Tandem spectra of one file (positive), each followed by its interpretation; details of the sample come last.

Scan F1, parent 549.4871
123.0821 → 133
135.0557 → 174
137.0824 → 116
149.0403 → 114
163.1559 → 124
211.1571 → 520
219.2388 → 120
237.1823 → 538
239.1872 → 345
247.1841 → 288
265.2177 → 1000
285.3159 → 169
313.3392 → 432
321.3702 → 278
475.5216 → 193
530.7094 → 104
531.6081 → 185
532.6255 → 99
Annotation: Ion formula C35H65O4+; adduct and structure open. This scan alone may not settle the call. Elutes at 70.4 min.

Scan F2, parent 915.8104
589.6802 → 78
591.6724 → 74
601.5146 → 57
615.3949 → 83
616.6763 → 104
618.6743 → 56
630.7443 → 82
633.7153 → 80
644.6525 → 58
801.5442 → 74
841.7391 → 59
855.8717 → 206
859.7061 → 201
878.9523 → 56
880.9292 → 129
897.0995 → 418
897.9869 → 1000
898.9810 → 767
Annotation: Ion formula probably C57H107N2O6+. Another ion of the same compound would help confirm this. Some main peaks are unassigned, so the spectrum may be mixed. Elutes at 70.4 min.

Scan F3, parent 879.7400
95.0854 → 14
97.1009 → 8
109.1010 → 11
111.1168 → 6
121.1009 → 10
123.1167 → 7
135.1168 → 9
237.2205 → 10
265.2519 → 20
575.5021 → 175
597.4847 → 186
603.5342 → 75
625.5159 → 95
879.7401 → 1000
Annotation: Likely formula C55H100O6 ([M+Na]+, ion C55H100NaO6+). Likely class: Glycerolipids. Elutes at 70.4 min.
Peaks:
  95.0854 = C7H11+
  97.1009 = C7H13+
  109.1010 = C8H13+
  121.1009 = C9H13+
  135.1168 = C10H15+
  237.2205 = C16H29O+
  265.2519 = C18H33O+
  879.7401 = C55H100NaO6+ precursor

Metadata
Species: Homo sapiens
Mass spectrometer: LTQ Orbitrap Velos
Sample: method: lipidomics, positive mode, LC-MS/MS, LTQ Orbitrap Velos; extract: MPLEx chloroform/methanol, lipid phase; treatment: mock infection; material: primary human airway epithelial cells; time: 48 h
Project: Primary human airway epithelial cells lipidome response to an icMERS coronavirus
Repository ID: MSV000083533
